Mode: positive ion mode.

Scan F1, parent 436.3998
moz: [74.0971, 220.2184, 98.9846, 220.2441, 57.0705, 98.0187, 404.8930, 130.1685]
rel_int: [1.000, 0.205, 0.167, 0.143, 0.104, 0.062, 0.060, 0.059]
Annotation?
Fragments with one fitting formula: 74.0971 C4H12N+, 57.0705 C4H9+. No formula scored well. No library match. Observed at 12.3 min.

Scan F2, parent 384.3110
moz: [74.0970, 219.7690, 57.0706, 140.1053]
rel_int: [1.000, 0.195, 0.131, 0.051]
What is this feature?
Ion formula probably C22H42NO4+. (p = 0.73). Observed at 9.5 min.
Peaks:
- 57.0706 C4H9+
- 74.0970 C4H12N+

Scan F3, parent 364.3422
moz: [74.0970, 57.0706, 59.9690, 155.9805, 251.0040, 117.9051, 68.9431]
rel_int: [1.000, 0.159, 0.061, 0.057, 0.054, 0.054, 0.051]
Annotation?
Ion formula probably C20H46NO4+. (p = 0.51). Observed at 9.7 min.
Peaks:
- 57.0706 C4H9+
- 74.0970 C4H12N+

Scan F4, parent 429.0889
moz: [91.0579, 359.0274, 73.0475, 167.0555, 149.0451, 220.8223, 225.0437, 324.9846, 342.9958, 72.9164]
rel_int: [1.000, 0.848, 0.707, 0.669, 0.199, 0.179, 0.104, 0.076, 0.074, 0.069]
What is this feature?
Reads as siloxane background ion. (p = 0.95). Observed at 15.9 min.

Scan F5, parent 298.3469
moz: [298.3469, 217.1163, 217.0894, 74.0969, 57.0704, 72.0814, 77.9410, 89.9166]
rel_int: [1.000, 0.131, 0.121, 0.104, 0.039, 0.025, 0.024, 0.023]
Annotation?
Ion formula C20H44N+; adduct and structure open. Observed at 12.3 min.

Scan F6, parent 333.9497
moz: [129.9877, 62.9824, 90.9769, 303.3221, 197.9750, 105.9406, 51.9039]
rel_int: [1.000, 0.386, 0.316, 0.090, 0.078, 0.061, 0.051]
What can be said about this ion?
Reads as inorganic or metal-containing ion. (p = 0.80). Observed at 12.6 min.

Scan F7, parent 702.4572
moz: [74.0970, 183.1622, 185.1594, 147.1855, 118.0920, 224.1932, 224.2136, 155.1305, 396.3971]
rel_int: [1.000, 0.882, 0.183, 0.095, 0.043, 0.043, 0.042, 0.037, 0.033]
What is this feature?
Fragments with one fitting formula: 74.0970 C4H12N+. Ranked ion formulas (unconfirmed): C40H64NO9+ 0.39. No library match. Observed at 0.7 min.

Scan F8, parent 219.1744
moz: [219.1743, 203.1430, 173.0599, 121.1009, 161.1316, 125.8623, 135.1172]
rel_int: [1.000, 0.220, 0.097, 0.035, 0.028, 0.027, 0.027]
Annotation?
Ion C15H23O+, likely [M+H]+ of C15H22O; structure open. (p = 0.74). Observed at 14.1 min.
Possible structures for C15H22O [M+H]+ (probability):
- beta-Sinensal, C=CC(=C)CCC=C(C)CCC=C(C)C=O (0.33)
- CC1C=C(C2CCC2)C(C2CC2)CC1C=O (0.04)
- something else (0.63)
Peaks:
- 121.1009 C9H13+ (C6H10O lost)
- 135.1172 C10H15+ (C5H8O lost)
- 203.1430 C14H19O+ (CH4 lost)
- 219.1743 precursor

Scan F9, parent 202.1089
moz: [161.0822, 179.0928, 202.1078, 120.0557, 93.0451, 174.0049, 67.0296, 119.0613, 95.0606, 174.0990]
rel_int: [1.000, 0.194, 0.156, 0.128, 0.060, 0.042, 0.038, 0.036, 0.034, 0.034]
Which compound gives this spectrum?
Ion formula C10H12N5+; adduct and structure open. This scan alone may not settle the call. (p = 0.97). Observed at 14.4 min.
Peaks:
- 93.0451 C5H5N2+
- 120.0557 C6H6N3+ (C4H6N2 lost)
- 161.0822 C8H9N4+ (C2H3N lost)
- 202.1078 precursor

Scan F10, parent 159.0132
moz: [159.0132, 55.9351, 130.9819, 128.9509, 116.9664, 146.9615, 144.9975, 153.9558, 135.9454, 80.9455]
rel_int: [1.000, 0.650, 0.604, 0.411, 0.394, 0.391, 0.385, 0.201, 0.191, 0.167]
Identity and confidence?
Reads as inorganic or metal-containing ion. (p = 0.80). Observed at 0.7 min.

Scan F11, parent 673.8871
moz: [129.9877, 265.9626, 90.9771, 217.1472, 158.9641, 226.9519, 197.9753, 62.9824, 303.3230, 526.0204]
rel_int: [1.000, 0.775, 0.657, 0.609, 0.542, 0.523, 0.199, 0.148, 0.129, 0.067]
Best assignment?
Reads as inorganic or metal-containing ion. (p = 0.80). Observed at 12.4 min.

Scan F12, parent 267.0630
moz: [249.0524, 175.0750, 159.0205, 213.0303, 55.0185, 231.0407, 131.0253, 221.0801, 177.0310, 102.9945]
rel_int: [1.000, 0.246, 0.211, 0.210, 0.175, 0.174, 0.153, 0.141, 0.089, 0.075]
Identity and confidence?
[M+H]+ of C9H15O7P; best candidate, uncertain: 3-[bis(2-carboxyethyl)phosphoryl]propanoic acid, O=C(O)CCP(=O)(CCC(=O)O)CCC(=O)O. Class: Carboxylic acids and derivatives. (p = 0.54). Observed at 5.3 min.
Possible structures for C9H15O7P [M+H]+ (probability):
- 3-[bis(2-carboxyethyl)phosphoryl]propanoic acid, O=C(O)CCP(=O)(CCC(=O)O)CCC(=O)O (0.54)
- something else (0.46)
Peaks:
- 55.0185 C3H3O+
- 159.0205 C6H8O3P+
- 177.0310 C6H10O4P+ (C3H6O3 lost)
- 249.0524 C9H14O6P+ (H2O lost)

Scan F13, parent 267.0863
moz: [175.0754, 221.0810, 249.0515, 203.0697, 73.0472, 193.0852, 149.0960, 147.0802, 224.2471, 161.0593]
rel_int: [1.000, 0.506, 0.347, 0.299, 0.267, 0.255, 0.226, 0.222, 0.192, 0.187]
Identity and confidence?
Mass differences fit CH2O2 to 221.0810, CH2O2 + H2O to 203.0697, C2H2O3 to 193.0852. Fragments with one fitting formula: 149.0960 C10H13O+. No formula scored well. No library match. Observed at 14.2 min.

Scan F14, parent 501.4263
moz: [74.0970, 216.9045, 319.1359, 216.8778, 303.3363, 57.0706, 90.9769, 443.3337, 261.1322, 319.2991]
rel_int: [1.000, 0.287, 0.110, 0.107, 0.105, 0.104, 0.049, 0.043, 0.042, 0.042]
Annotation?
Fragments with one fitting formula: 74.0970 C4H12N+, 57.0706 C4H9+. Ranked ion formulas (unconfirmed): C28H57N2O5+ 0.24. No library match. Observed at 10.6 min.

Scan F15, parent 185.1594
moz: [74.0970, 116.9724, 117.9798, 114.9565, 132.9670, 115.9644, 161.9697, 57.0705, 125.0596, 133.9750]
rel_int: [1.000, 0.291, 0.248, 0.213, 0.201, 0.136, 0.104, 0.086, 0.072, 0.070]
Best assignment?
No formula scored well. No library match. Observed at 0.7 min.

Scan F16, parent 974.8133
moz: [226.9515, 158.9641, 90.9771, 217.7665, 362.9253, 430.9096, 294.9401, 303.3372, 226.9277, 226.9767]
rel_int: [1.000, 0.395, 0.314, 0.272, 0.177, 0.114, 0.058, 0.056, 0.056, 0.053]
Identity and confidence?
Likely salt cluster ion: C14H10O24F6Na13+. (p = 0.88). Observed at 12.7 min.

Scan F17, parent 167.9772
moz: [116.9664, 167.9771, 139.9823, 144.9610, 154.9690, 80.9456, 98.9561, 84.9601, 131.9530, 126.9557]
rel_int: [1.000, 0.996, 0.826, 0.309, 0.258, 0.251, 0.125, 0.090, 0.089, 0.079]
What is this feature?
Reads as inorganic or metal-containing ion. (p = 0.80). Observed at 2.3 min.

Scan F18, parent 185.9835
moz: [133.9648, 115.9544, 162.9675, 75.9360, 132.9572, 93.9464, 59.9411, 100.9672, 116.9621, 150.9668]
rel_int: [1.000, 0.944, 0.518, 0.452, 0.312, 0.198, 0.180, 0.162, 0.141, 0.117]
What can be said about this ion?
Reads as inorganic or metal-containing ion. (p = 0.80). Observed at 0.6 min.

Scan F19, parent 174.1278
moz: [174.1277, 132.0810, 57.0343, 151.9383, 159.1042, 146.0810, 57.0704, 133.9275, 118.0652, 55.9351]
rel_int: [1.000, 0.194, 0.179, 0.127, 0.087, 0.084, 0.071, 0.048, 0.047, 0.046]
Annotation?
Ion formula C12H16N+; adduct and structure open. This scan alone may not settle the call. Observed at 0.9 min.

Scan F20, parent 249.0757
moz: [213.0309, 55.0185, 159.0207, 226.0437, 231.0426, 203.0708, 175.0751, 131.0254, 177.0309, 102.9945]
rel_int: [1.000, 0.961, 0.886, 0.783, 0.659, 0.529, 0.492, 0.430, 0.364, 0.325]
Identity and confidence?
Ion formula probably C13H13O5+. Some main peaks are unassigned, so the spectrum may be mixed. Observed at 15.9 min.

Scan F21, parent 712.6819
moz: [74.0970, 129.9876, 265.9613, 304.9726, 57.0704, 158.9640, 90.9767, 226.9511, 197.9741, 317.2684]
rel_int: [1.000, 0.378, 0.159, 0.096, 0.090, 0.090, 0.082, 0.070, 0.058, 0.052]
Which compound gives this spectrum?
Fragments with one fitting formula: 74.0970 C4H12N+, 57.0704 C4H9+. No formula scored well. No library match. Observed at 12.4 min.

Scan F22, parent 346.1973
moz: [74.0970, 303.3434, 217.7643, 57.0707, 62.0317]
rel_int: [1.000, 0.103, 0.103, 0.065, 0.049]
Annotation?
Fragments with one fitting formula: 74.0970 C4H12N+. Ranked ion formulas (unconfirmed): C15H28N3O6+ 0.13. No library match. Observed at 11.0 min.

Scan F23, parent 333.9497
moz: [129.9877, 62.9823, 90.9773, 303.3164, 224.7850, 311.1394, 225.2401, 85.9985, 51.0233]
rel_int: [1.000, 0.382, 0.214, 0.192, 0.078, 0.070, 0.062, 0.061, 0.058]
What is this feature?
Reads as inorganic or metal-containing ion. (p = 0.80). Observed at 13.6 min.

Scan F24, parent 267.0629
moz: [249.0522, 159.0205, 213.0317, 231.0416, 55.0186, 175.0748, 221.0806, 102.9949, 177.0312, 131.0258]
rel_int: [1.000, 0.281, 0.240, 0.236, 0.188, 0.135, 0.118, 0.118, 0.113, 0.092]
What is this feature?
[M+H]+ of C9H15O7P; best candidate, uncertain: 3-[bis(2-carboxyethyl)phosphoryl]propanoic acid, O=C(O)CCP(=O)(CCC(=O)O)CCC(=O)O. Class: Carboxylic acids and derivatives. (p = 0.54). Observed at 4.7 min.
Possible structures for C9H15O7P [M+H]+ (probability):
- 3-[bis(2-carboxyethyl)phosphoryl]propanoic acid, O=C(O)CCP(=O)(CCC(=O)O)CCC(=O)O (0.54)
- something else (0.46)
Peaks:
- 55.0186 C3H3O+
- 159.0205 C6H8O3P+
- 177.0312 C6H10O4P+ (C3H6O3 lost)
- 213.0317 C9H10O4P+ (3 H2O lost)
- 231.0416 C9H12O5P+ (2 H2O lost)
- 249.0522 C9H14O6P+ (H2O lost)

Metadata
Mass spectrometer: Q Exactive
Study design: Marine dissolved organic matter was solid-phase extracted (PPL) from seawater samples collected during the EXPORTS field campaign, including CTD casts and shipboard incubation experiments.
Run type: blank
Method: LC-MS/MS positive mode, Q Exactive
Study: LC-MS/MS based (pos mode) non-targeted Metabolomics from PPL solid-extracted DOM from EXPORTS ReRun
